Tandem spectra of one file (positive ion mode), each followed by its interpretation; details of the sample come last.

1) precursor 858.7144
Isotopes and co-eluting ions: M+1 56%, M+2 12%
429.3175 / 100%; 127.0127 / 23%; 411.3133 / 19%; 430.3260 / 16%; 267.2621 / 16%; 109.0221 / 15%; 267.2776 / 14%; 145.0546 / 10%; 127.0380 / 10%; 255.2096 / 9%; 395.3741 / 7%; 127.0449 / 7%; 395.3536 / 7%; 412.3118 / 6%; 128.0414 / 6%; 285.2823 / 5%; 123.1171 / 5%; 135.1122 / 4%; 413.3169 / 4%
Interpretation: Ion formula probably C53H96NO7+. Confidence 0.65. It comes off at 405 s. Energy setting: 20.
Peak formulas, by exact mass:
395.3536 = C25H47O3+
255.2096 = C19H27+
127.0380 = C6H7O3+
123.1171 = C9H15+

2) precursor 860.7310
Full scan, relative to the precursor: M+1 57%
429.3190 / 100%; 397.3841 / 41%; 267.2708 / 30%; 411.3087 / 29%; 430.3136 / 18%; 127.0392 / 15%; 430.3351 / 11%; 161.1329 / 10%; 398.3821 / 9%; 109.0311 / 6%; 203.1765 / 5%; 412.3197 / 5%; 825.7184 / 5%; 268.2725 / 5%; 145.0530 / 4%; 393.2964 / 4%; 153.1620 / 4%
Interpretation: Likely formula C53H94O7 ([M+NH4]+, ion C53H98NO7+). Likely class: Steroids and steroid derivatives. This scan alone may not settle the call. Confidence 0.90. It comes off at 413 s. Energy setting: 20.
Structure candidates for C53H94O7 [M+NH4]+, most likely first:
CCCCCCCCCCCCCCCCCC(=O)OCC1OC(OC2CCC3(C)C(=CCC4C3CCC3(C)C(C(C)CCC(CC)C(C)C)CCC43)C2)C(O)C(O)C1O, p=0.20
CCCCCCCCCCCCCCCCCC(=O)OC1C(OC2CCC3(C)C(=CCC4C3CCC3(C)C(C(C)CCC(CC)C(C)C)CCC43)C2)OC(CO)C(O)C1O (in silico), p=0.04
none of these, p=0.76
Peak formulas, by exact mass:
430.3351 = C27H44NO3+
412.3197 = C27H42NO2+
398.3821 = C28H48N+
397.3841 = C29H49+
393.2964 = C24H41O4+
267.2708 = C18H35O+
161.1329 = C12H17+
127.0392 = C6H7O3+

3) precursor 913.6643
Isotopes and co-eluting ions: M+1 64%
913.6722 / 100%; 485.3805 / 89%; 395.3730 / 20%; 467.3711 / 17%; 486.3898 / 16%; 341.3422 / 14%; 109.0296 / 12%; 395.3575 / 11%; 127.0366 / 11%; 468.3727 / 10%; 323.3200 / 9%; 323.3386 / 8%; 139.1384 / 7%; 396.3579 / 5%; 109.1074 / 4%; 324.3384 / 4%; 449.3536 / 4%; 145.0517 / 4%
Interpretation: Ion formula probably C57H94KO6+. It comes off at 461 s. Energy setting: 20.
Peak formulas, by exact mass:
913.6722 = precursor
449.3536 = C30H50K+
341.3422 = C22H45O2+
109.0296 = C6H5O2+

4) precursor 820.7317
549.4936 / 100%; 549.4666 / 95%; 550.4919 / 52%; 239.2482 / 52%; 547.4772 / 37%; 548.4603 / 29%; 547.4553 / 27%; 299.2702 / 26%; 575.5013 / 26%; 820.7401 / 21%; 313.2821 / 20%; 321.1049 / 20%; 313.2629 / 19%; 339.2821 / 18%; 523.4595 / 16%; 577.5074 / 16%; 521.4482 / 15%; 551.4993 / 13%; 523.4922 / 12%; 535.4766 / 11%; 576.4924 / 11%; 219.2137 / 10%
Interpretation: Ion formula probably C51H98NO6+. It comes off at 503 s. Energy setting: 20.

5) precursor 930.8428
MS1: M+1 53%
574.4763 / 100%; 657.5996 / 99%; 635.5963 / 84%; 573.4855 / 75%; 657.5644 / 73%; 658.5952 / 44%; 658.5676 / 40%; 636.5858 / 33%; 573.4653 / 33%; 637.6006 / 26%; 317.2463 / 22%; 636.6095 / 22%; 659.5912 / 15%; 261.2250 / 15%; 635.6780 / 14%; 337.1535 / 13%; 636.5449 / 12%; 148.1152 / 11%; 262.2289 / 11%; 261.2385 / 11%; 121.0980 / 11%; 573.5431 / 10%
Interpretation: Ion formula probably C59H112NO6+. Likely class: Glycerolipids. Confidence 0.83. It comes off at 597 s. Energy setting: 20.
Peak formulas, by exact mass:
659.5912 = C43H79O4+
658.5952 = C39H80NO6+
657.5996 = C40H81O6+
635.5963 = C41H79O4+
573.5431 = C35H73O5+
573.4855 = C37H65O4+
317.2463 = C21H33O2+

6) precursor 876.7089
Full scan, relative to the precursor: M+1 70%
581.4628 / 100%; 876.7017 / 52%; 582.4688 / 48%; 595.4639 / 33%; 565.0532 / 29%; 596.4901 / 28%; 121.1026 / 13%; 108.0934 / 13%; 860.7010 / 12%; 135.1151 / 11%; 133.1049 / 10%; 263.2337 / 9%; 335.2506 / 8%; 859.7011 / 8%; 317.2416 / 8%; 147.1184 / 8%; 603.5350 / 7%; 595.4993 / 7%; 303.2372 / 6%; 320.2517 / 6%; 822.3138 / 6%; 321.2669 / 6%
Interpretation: Ion formula probably C56H94NO6+. Likely class: Glycerolipids. Confidence 0.75. It comes off at 433 s. Energy setting: 20.
Peak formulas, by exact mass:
876.7017 = precursor
603.5350 = C39H71O4+
596.4901 = C35H66NO6+
595.4993 = C36H67O6+
147.1184 = C11H15+
121.1026 = C9H13+

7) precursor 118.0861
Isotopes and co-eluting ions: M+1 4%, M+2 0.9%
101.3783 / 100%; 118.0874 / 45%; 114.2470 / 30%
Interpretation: The ion is C5H12NO2+. This scan alone may not settle the call. Much of the strong signal is not assigned to this ion. It comes off at 828 s. Energy setting: 20.

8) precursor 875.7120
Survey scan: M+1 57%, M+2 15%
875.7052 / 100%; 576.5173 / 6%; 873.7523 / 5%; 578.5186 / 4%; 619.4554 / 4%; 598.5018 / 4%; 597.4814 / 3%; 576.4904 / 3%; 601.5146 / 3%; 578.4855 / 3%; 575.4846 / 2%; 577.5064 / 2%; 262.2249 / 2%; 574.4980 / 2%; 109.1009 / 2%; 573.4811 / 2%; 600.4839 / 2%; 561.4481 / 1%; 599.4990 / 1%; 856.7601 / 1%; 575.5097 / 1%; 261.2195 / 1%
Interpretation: The ion is C55H96NaO6+. Likely class: Glycerolipids. This ion alone may not settle the call. Confidence 0.93. It comes off at 490 s. Energy setting: 20.
Peak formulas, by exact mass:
875.7052 = precursor
597.4814 = C37H66NaO4+
573.4811 = C35H66NaO4+
109.1009 = C8H13+

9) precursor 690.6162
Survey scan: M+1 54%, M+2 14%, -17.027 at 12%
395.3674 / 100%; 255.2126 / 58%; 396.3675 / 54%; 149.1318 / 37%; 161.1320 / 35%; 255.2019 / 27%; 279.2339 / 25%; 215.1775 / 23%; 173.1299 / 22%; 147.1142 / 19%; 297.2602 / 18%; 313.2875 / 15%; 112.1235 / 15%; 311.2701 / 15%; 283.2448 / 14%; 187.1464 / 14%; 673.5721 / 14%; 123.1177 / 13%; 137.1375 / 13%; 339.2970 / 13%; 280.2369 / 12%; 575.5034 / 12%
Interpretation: Likely formula C47H76O2 ([M+NH4]+, ion C47H80NO2+). Likely class: Steroids and steroid derivatives. Confidence 0.80. It comes off at 543 s. Energy setting: 20.
Structure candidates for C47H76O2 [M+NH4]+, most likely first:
CCC=CCC=CCC=CCCCCCCCCC(=O)OC1CCC2(C)C(=CCC3C2CCC2(C)C(C(C)C=CC(C)C(C)C)CCC32)C1, p=0.14
CCC=CCC=CCC=CCC=CCCCCCC(=O)OC1CCC2(C)C(=CCC3C2CCC2(C)C(C(C)CCC(C)C(C)C)CCC32)C1, p=0.06
none of these, p=0.80
Peak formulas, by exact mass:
395.3674 = C29H47+
313.2875 = C23H37+
297.2602 = C22H33+
283.2448 = C21H31+
279.2339 = C18H31O2+
255.2126 = C19H27+
215.1775 = C16H23+
187.1464 = C14H19+
161.1320 = C12H17+
149.1318 = C11H17+
123.1177 = C9H15+

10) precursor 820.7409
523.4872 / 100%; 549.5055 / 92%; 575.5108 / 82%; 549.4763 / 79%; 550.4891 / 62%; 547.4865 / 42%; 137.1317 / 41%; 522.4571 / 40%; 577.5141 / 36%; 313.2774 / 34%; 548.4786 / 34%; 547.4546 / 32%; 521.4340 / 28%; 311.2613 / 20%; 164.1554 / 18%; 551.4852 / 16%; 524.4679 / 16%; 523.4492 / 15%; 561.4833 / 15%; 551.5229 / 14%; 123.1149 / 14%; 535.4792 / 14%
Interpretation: Ion formula probably C51H98NO6+. Confidence 0.66. It comes off at 501 s. Energy setting: 20.
Peak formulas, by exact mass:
577.5141 = C37H69O4+
561.4833 = C36H65O4+
524.4679 = C32H62NO4+
522.4571 = C32H60NO4+
137.1317 = C10H17+

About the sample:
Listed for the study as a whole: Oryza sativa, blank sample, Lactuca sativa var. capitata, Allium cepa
Instrument: Waters Xevo G2 Q-Tof
This injection: tissue: fruit storage parenchyma(fruit flesh); organism: Cucurbita pepo var. melopepo
Dataset: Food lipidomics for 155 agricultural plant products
